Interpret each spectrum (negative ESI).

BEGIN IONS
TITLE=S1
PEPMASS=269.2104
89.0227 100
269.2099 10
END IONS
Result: The ion is C16H29O3-. A better scan would help confirm this. Some main peaks are unassigned, so the spectrum may be mixed. The spectrum may be mixed. Observed at 114 s. Collision energy 25.

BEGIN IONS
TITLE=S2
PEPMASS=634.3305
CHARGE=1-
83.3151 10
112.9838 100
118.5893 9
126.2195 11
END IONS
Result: The ion is C30H53NO11P-. This ion alone may not settle the call. Some main peaks are unassigned, so the spectrum may be mixed. Observed at 130 s. Collision energy 25.

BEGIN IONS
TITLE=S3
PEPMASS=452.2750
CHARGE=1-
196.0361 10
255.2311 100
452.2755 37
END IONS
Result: Likely the lipid LPE 16:0 (C21H44NO7P, [M-H]-). Observed at 129 s. Collision energy 25.
Annotated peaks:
196.0361 C5H11NO5P-
255.2311 C16H31O2- (loss of C5H12NO5P)
452.2755 C21H43NO7P- precursor

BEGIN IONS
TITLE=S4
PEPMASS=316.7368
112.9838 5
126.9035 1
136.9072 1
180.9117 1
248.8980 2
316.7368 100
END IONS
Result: Reads as inorganic or metal-containing ion. Observed at 119 s. Collision energy 25.

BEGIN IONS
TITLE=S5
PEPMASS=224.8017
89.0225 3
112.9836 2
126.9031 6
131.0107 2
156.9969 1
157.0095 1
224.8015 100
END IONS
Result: Reads as inorganic or metal-containing ion. A better scan would help confirm this. Observed at 111 s. Collision energy 25.

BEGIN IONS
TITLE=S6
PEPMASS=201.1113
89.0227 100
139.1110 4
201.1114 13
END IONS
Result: Tentative composition C10H17O4-. Some main peaks are unassigned, so the spectrum may be mixed. The spectrum may be mixed. Observed at 114 s. Collision energy 25.

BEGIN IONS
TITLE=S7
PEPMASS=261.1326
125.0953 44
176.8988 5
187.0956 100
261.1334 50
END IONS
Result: Tentative composition C12H21O6-. Observed at 108 s. Collision energy 25.
Annotated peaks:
125.0953 C8H13O- (loss of C4H8O5)
187.0956 C9H15O4- (loss of C3H6O2)
261.1334 C12H21O6- precursor

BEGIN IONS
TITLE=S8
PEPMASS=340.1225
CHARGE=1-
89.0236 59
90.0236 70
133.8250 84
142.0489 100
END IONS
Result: Tentative composition C12H22NO10-. A better scan would help confirm this. Observed at 111 s. Collision energy 25.
Annotated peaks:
89.0236 C3H5O3-
142.0489 C6H8NO3- (loss of C6H14O7)
Chance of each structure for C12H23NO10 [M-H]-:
Trehalosamine, NC1C(OC2OC(CO)C(O)C(O)C2O)OC(CO)C(O)C1O, p=11%
6-(alpha-glucosaminyl)-1D-myo-inositol, NC1C(OC2C(O)C(O)C(O)C(O)C2O)OC(CO)C(O)C1O, p=9%
3-trehalosamine, NC1C(O)C(CO)OC(OC2OC(CO)C(O)C(O)C2O)C1O, p=5%
OCC1NC(O)C(O)C(O)C1OC1OC(CO)C(O)C(O)C1O, p=4%
other, p=71%

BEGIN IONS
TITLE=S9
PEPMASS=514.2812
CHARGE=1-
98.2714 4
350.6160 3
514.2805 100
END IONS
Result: Tentative composition C26H44NO7S-. A better scan would help confirm this. Observed at 115 s. Collision energy 25.

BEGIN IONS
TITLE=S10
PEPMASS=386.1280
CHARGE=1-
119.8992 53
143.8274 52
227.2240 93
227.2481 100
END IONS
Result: Tentative composition C13H24NO12-. This ion alone may not settle the call. Some main peaks are unassigned, so the spectrum may be mixed. Observed at 117 s. Collision energy 25.

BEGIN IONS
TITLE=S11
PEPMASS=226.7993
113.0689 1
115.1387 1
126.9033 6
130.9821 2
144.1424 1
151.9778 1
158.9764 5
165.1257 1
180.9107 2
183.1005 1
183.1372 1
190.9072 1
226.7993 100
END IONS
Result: Reads as inorganic or metal-containing ion. Observed at 112 s. Collision energy 25.

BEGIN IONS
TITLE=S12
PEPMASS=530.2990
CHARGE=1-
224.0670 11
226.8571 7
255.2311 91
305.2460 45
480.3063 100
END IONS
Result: The ion is C24H50ClNO7P-. Observed at 121 s. Collision energy 25.
Annotated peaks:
255.2311 C16H31O2-

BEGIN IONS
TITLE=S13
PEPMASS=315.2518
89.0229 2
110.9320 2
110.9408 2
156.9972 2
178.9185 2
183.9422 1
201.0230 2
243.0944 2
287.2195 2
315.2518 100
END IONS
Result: Tentative composition C18H35O4-. Observed at 113 s. Collision energy 25.

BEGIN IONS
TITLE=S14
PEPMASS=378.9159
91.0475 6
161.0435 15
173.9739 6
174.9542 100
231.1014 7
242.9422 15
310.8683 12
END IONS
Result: Reads as inorganic or metal-containing ion. The spectrum may be mixed. Observed at 114 s. Collision energy 25.

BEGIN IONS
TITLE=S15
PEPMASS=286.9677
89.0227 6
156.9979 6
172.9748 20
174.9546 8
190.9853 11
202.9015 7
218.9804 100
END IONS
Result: Reads as inorganic or metal-containing ion. Observed at 108 s. Collision energy 25.

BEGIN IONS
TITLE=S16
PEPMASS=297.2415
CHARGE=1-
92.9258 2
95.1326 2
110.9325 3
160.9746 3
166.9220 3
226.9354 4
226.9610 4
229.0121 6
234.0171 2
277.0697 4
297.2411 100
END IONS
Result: Tentative composition C18H33O3-. Observed at 117 s. Collision energy 25.

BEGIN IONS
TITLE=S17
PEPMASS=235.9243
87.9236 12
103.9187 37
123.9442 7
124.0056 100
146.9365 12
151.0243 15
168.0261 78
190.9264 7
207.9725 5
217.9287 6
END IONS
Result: Reads as inorganic or metal-containing ion. A better scan would help confirm this. Observed at 116 s. Collision energy 25.

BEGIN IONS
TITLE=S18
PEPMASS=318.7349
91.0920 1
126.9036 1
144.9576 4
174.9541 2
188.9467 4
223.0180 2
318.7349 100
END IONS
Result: Reads as inorganic or metal-containing ion. Observed at 112 s. Collision energy 25.

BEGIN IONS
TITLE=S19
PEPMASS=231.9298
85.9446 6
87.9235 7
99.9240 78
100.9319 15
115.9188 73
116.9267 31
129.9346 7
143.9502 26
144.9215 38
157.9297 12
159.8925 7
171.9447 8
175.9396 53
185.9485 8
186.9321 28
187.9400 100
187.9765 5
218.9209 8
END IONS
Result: Reads as inorganic or metal-containing ion. Observed at 120 s. Collision energy 25.

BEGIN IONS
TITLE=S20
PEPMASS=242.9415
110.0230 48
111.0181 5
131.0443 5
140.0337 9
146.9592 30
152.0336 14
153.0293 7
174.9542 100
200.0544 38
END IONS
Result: Reads as inorganic or metal-containing ion. The spectrum may be mixed. Observed at 106 s. Collision energy 25.

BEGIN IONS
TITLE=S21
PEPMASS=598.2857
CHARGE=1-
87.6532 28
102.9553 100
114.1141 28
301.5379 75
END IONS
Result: The ion is C25H51ClNNaO9P-. This ion alone may not settle the call. Observed at 125 s. Collision energy 25.

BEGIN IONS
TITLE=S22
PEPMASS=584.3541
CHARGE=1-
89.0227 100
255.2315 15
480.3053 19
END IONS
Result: Tentative composition C27H55NO10P-. This ion alone may not settle the call. Some main peaks are unassigned, so the spectrum may be mixed. Observed at 121 s. Collision energy 25.

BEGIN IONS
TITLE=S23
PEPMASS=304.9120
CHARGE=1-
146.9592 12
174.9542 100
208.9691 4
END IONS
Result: Reads as inorganic or metal-containing ion. Observed at 118 s. Collision energy 25.

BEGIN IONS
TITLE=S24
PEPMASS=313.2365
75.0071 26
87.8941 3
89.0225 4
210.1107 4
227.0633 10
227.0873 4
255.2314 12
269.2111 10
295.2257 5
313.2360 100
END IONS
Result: C18H33O4-; most likely C18H34O4 as [M-H]-. No structure assigned. Observed at 115 s. Collision energy 25.

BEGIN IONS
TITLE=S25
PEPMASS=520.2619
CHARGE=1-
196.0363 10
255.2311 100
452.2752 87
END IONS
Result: A weak lead: LPE 16:0, C21H44NO7P, [M-H+HCOONa]-. This ion alone may not settle the call. Observed at 128 s. Collision energy 25.
Annotated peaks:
255.2311 C16H31O2-
452.2752 C21H43NO7P- (loss of CHNaO2)

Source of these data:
Species: Mus musculus
Instrument: Thermo Q Exactive Plus Orbitrap
Study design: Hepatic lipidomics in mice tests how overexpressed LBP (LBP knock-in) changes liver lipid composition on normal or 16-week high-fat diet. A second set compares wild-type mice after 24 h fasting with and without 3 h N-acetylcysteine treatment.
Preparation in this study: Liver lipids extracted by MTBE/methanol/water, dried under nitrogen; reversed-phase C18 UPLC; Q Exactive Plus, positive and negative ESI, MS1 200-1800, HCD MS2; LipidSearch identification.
Run details: genotype: wild type; method: negative mode, reversed phase C18; treatment: normal diet; material: liver; time: 16 weeks
Project: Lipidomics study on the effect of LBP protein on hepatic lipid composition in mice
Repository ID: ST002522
